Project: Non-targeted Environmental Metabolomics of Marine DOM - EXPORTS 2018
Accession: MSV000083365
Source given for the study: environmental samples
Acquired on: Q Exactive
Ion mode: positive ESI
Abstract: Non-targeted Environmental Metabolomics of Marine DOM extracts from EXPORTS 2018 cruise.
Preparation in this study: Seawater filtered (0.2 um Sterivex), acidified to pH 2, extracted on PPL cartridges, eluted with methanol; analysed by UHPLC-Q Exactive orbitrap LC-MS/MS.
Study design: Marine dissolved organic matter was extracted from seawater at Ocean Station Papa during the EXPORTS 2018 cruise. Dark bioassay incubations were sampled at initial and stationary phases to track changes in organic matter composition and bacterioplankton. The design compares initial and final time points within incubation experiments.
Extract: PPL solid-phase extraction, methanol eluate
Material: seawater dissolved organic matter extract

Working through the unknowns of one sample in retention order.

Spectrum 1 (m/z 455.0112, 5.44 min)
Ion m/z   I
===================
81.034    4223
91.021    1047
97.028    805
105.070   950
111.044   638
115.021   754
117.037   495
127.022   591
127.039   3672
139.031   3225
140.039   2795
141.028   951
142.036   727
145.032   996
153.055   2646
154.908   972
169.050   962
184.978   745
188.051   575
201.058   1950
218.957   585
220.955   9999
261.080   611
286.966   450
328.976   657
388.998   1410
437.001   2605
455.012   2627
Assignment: Neutral losses: H2O to 437.001. By mass alone: 169.050 C8H9O4+, 153.055 C8H9O3+, 127.039 C6H7O3+, 111.044 C6H7O2+, 105.070 C8H9+, 97.028 C5H5O2+, 81.034 C5H5O+.

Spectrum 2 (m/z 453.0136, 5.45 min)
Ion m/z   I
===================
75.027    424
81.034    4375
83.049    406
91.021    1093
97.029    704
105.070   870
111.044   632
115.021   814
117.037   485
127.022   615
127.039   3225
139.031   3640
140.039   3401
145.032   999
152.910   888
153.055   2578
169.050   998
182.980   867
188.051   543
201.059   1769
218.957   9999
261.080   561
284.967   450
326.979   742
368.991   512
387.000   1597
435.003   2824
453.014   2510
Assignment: Neutral losses: H2O to 435.003. By mass alone: 169.050 C8H9O4+, 153.055 C8H9O3+, 127.039 C6H7O3+, 111.044 C6H7O2+, 105.070 C8H9+, 97.029 C5H5O2+, 81.034 C5H5O+.

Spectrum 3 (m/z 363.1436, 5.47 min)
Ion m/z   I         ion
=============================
107.086   784       C8H11+
121.065   623       C8H9O+
157.101   658       C12H13+
171.117   680       C13H15+
183.116   669       C14H15+
197.132   691       C15H17+
199.112   723       C14H15O+
215.106   931
225.127   752       C16H17O+
229.122   856       C15H17O2+
239.108   715
243.136   808
253.124   916       C17H17O2+
257.117   848       C16H17O3+
257.155   749
271.134   1224      C17H19O3+
281.154   704
285.113   682       C17H17O4+
299.128   1499      C18H19O4+
299.165   1372
301.144   658       C18H21O4+
317.139   1362      C18H21O5+
317.176   740
327.123   913       C19H19O5+
327.161   1308
345.134   1875      C19H21O6+
345.171   1887
363.142   9999      C19H23O7+ (precursor)
Assignment: C19H23O7+; most likely C19H22O7 as [M+H]+. No structure assigned. Estimated probability 0.89.

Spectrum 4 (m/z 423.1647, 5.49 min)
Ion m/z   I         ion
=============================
109.065   1217      C7H9O+
119.086   1100      C9H11+
121.065   2400      C8H9O+
147.081   1843      C10H11O+
173.096   1188      C12H13O+
175.076   1086      C11H11O2+
175.112   1066      C12H15O+
177.090   1241      C11H13O2+
199.112   1069      C14H15O+
229.123   1423      C15H17O2+
239.107   1073      C16H15O2+
253.123   1122      C17H17O2+
271.132   1139
287.164   1227      C18H23O3+
299.128   1394      C18H19O4+
299.164   1063      C19H23O3+
313.144   1620      C19H21O4+
341.141   1658
341.170   1412
345.133   1172      C19H21O6+
359.149   2246      C20H23O6+
377.158   1666
387.137   1712
387.181   1238
391.139   1067      C20H23O8+
405.149   2116
405.195   1233
423.164   9999      C21H27O9+ (precursor)
Assignment: Tentative composition C21H27O9+. Estimated probability 0.53.

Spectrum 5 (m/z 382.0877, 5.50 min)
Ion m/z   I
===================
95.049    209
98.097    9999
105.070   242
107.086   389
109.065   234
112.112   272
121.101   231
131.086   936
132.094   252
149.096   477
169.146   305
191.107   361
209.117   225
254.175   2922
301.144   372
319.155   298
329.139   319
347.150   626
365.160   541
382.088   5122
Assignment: By mass alone: 131.086 C10H11+, 98.097 C6H12N+. Ranked ion formulas (unconfirmed): C18H21ClNO4S+ (72% of fragment height).

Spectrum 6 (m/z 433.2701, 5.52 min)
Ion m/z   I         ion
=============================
83.049    264       C5H7O+
99.044    242       C5H7O2+
109.065   425       C7H9O+
113.060   271       C6H9O2+
119.086   270       C9H11+
121.029   352       C7H5O2+
121.065   251       C8H9O+
125.060   269       C7H9O2+
135.081   275       C9H11O+
146.096   265       C10H12N+
171.117   246       C13H15+
211.112   251       C15H15O+
267.160   347       C15H23O4+
300.233   2123      C20H30NO+
313.145   288
330.243   902       C21H32NO2+
341.139   332
351.160   301
369.170   357
371.145   253
376.248   345       C22H34NO4+
387.142   320
397.166   436
401.123   249
415.137   449
415.184   736
415.227   327
433.269   9999      C24H37N2O5+ (precursor)
Assignment: C24H37N2O5+; most likely C24H36N2O5 as [M+H]+. No structure assigned. Estimated probability 0.73.
Ranked candidates for C24H36N2O5 [M+H]+: CC12CCC(=NOCC(=O)NCC(=O)O)C=C1CCC1C2CCC2(C)C1CCC2(C)O, p=0.34 | not listed, p=0.66

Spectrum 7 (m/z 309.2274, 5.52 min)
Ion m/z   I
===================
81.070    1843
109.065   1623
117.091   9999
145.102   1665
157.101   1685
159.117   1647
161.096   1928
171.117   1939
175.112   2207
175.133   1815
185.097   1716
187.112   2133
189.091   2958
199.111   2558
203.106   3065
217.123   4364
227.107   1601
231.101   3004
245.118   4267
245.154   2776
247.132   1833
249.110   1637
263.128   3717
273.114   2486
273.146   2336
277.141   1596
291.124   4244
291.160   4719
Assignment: The ion is C15H33O6+. A better scan would help confirm this. Some main peaks are unassigned, so the spectrum may be mixed.

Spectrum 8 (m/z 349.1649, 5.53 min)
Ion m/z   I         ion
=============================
145.102   1355      C11H13+
157.102   1767      C12H13+
161.096   1350      C11H13O+
171.116   1335      C13H15+
173.096   1274      C12H13O+
197.132   1245      C15H17+
199.111   1198      C14H15O+
211.112   1393      C15H15O+
215.107   1479      C14H15O2+
225.129   1449
229.122   1574      C15H17O2+
239.144   1365      C17H19O+
243.100   1214
243.138   2216      C16H19O2+
257.117   1259      C16H17O3+
257.154   2023      C17H21O2+
267.138   1572      C18H19O2+
271.133   1446      C17H19O3+
285.112   1481      C17H17O4+
285.148   3128      C18H21O3+
289.145   1322
299.102   1387
303.123   1685      C17H19O5+
303.160   2702      C18H23O4+
313.144   2615      C19H21O4+
331.118   2719
331.155   4291      C19H23O5+
349.166   9999      C19H25O6+ (precursor)
Assignment: C19H25O6+; most likely C19H24O6 as [M+H]+. No structure assigned. Estimated probability 0.90.

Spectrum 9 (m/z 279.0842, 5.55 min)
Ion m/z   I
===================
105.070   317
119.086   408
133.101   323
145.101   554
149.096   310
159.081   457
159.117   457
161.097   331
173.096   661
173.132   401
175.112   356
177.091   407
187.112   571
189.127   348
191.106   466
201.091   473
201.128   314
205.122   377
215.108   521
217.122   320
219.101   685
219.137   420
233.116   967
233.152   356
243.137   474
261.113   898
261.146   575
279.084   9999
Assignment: Tentative composition C12H16NaO6+.

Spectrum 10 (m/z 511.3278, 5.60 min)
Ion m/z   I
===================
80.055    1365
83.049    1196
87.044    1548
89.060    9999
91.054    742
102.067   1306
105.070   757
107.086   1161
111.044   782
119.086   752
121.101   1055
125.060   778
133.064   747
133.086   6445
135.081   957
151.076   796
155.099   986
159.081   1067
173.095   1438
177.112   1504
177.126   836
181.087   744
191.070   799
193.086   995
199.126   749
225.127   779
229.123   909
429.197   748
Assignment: By mass alone: 151.076 C9H11O2+, 135.081 C9H11O+, 133.086 C6H13O3+, 133.064 C9H9O+, 125.060 C7H9O2+, 121.101 C9H13+, 119.086 C9H11+, 111.044 C6H7O2+, 107.086 C8H11+, 105.070 C8H9+, 91.054 C7H7+, 89.060 C4H9O2+, 87.044 C4H7O2+, 83.049 C5H7O+. Often a marker: 133.086 (polyethylene glycol unit), 89.060 (polyethylene glycol unit); isomers are possible.

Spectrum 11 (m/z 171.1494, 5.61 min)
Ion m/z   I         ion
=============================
79.055    199
80.058    145
81.070    156
83.086    1279      C6H11+
88.953    490
89.071    6850      C3H9N2O+
93.070    492       C7H9+
97.008    363
97.065    232
97.101    290       C7H13+
98.105    446
100.112   391       C6H14N+
107.086   385       C8H11+
108.089   429
111.044   270
111.080   1077      C7H11O+
120.024   184
125.096   663       C8H13O+
125.116   178
126.099   341
130.008   266
130.123   541       C7H16NO+
136.084   261
143.086   171
143.126   169
148.018   567
153.091   405
171.149   9999      C9H19N2O+ (precursor)
Assignment: C9H19N2O+; most likely C9H18N2O as [M+H]+. No structure assigned. Estimated probability 0.86.
Ranked candidates for C9H18N2O [M+H]+: 2-amino-N-cyclohexylpropanamide, CC(N)C(=O)NC1CCCCC1, p=0.07 | 2-(methylamino)-N-(1-methylcyclopentyl)acetamide, CNCC(=O)NC1(C)CCCC1, p=0.04 | 1-Cyclohexyl-3-ethylurea, CCNC(=O)NC1CCCCC1, p=0.04 | not listed, p=0.85

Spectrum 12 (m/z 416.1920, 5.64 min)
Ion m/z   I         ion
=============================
109.065   1975      C7H9O+
137.060   1981      C8H9O2+
155.071   3100      C8H11O3+
167.071   1859      C9H11O3+
229.123   2113
245.099   3125
257.118   2132      C16H17O3+
261.111   2102
275.128   2658      C16H19O4+
289.143   2455      C17H21O4+
293.138   1953      C16H21O5+
303.123   2834      C17H19O5+
317.139   3266      C18H21O5+
321.133   3540      C17H21O6+
331.117   2580      C18H19O6+
335.149   5146      C18H23O6+
339.144   3191      C17H23O7+
345.133   2164      C19H21O6+
345.167   2029
349.128   2439      C18H21O7+
353.160   5053      C18H25O7+
363.143   5092      C19H23O7+
363.182   3239
367.139   2685      C18H23O8+
375.140   2585
381.153   9999
381.193   2815
399.164   3593      C19H27O9+
Assignment: C19H30NO9+; most likely C19H26O9 as [M+NH4]+. No structure assigned. Estimated probability 0.97.

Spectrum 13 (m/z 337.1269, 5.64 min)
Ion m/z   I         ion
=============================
119.086   291       C9H11+
145.101   304       C11H13+
157.101   359       C12H13+
159.117   300       C12H15+
171.117   363       C13H15+
173.097   292       C12H13O+
175.112   275       C12H15O+
187.112   341       C13H15O+
189.091   314       C12H13O2+
199.111   292       C14H15O+
213.128   285       C15H17O+
217.122   312       C14H17O2+
227.107   298       C15H15O2+
231.101   334       C14H15O3+
231.138   376       C15H19O2+
241.123   301       C16H17O2+
245.118   373       C15H17O3+
245.153   355
255.139   330
259.133   369       C16H19O3+
273.113   316
273.149   837
291.123   420       C16H19O5+
291.160   469
301.144   778
319.118   542       C17H19O6+
319.155   1225
337.127   9999      C17H21O7+ (precursor)
Assignment: The ion is C17H21O7+. Estimated probability 0.98.

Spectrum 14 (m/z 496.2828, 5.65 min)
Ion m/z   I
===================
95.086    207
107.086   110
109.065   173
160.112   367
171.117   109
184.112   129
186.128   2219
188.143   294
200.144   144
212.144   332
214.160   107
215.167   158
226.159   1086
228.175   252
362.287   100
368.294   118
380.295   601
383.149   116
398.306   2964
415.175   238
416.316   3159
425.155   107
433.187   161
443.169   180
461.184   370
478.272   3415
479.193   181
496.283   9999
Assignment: Neutral losses: H2O to 478.272, HPO3 to 416.316, H3PO4 to 398.306. Ranked ion formulas (unconfirmed): C26H43NO6P+ (80% of fragment height). Under C26H43NO6P+: fragment formulas: 478.272 C26H41NO5P+, 416.316 C26H42NO3+, 398.306 C26H40NO2+, 228.175 C16H22N+, 226.159 C16H20N+, 212.144 C15H18N+, 200.144 C14H18N+, 188.143 C13H18N+, 186.128 C13H16N+, 160.112 C11H14N+, 109.065 C7H9O+, 95.086 C7H11+.

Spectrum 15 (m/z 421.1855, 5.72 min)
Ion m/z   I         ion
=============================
83.049    1015      C5H7O+
107.086   915       C8H11+
109.065   870       C7H9O+
123.081   850
133.101   935       C10H13+
135.081   909       C9H11O+
151.075   836       C9H11O2+
173.096   928       C12H13O+
189.091   1113      C12H13O2+
203.107   1039      C13H15O2+
223.112   883       C16H15O+
241.123   1031      C16H17O2+
265.122   865
283.133   911       C18H19O3+
297.148   932       C19H21O3+
311.129   975       C19H19O4+
311.166   943
315.159   964       C19H23O4+
325.145   852       C20H21O4+
339.159   1546      C21H23O4+
343.156   886
357.134   918       C20H21O6+
357.170   2088      C21H25O5+
375.182   1250      C21H27O6+
385.167   1612
403.136   1241
403.179   3433
421.188   9999      C22H29O8+ (precursor)
Assignment: Tentative composition C22H29O8+. Estimated probability 0.81.

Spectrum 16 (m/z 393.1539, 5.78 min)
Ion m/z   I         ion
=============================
105.070   609       C8H9+
109.065   723       C7H9O+
157.101   621       C12H13+
159.081   586       C11H11O+
171.116   647       C13H15+
213.128   622       C15H17O+
237.128   571       C17H17O+
241.123   774       C16H17O2+
255.138   638       C17H19O2+
269.118   839       C17H17O3+
283.133   992       C18H19O3+
283.169   608
285.148   576       C18H21O3+
287.129   743       C17H19O4+
301.144   1012      C18H21O4+
311.128   1028      C19H19O4+
311.165   987
315.122   692       C18H19O5+
315.159   567       C19H23O4+
329.139   1247      C19H21O5+
329.175   972
339.159   618
347.149   1099      C19H23O6+
357.132   957
357.170   1005
375.143   1994      C20H23O7+
375.182   1490
393.153   9999      C20H25O8+ (precursor)
Assignment: C20H25O8+; most likely C20H24O8 as [M+H]+. No structure assigned. Estimated probability 0.89.

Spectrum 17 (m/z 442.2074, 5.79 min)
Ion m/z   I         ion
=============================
109.065   2112      C7H9O+
255.138   2201
273.148   2240      C17H21O3+
283.132   2878      C18H19O3+
297.149   2147      C19H21O3+
301.143   3130      C18H21O4+
315.160   3506      C19H23O4+
329.139   3877      C19H21O5+
333.132   1988
343.117   2049      C19H19O6+
343.154   4477      C20H23O5+
347.112   2091
347.150   3337      C19H23O6+
361.127   3525
361.165   6489      C20H25O6+
365.161   2756
371.149   2912      C21H23O6+
375.145   2026      C20H23O7+
379.138   2470      C19H23O8+
379.180   3081
389.159   7870      C21H25O7+
389.198   2365
393.155   2361      C20H25O8+
401.158   2712
407.131   3347
407.173   9999
424.227   6493
425.186   4467
Assignment: C21H32NO9+; most likely C21H28O9 as [M+NH4]+. No structure assigned. Estimated probability 0.93.

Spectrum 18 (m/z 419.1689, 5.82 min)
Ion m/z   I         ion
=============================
83.049    395       C5H7O+
93.070    473       C7H9+
99.044    444       C5H7O2+
109.065   563       C7H9O+
123.042   637
137.058   571
161.096   495       C11H13O+
163.075   418       C10H11O2+
173.096   431       C12H13O+
181.101   394       C14H13+
187.112   403       C13H15O+
201.091   469       C13H13O2+
253.123   532       C17H17O2+
267.139   406       C18H19O2+
299.128   498       C18H19O4+
309.148   410       C20H21O3+
323.127   409       C20H19O4+
327.159   490       C20H23O4+
341.138   452       C20H21O5+
355.153   749       C21H23O5+
357.168   486
359.150   440       C20H23O6+
373.164   463       C21H25O6+
383.148   597       C22H23O6+
383.187   489
401.158   1357
401.201   603
419.169   9999      C22H27O8+ (precursor)
Assignment: Tentative composition C22H27O8+. A better scan would help confirm this. Estimated probability 0.69.

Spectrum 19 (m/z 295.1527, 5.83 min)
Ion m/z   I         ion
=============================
91.054    743       C7H7+
107.086   592       C8H11+
109.065   509       C7H9O+
119.085   610       C9H11+
123.042   924       C5H8NaO2+
123.080   550
133.101   552       C10H13+
159.117   514       C12H15+
161.096   525       C11H13O+
171.117   540       C13H15+
175.076   561       C11H11O2+
175.112   826       C12H15O+
189.091   764       C12H13O2+
189.127   762       C13H17O+
203.106   695       C13H15O2+
217.087   638
217.122   722       C14H17O2+
221.115   1660      C11H18NaO3+
231.103   561
231.138   1150
235.097   546
237.110   830       C11H18NaO4+
249.111   558
249.149   714
259.133   783
277.107   929
277.144   1345
295.152   9999      C14H24NaO5+ (precursor)
Assignment: Tentative composition C14H24NaO5+. A better scan would help confirm this. Estimated probability 0.73.
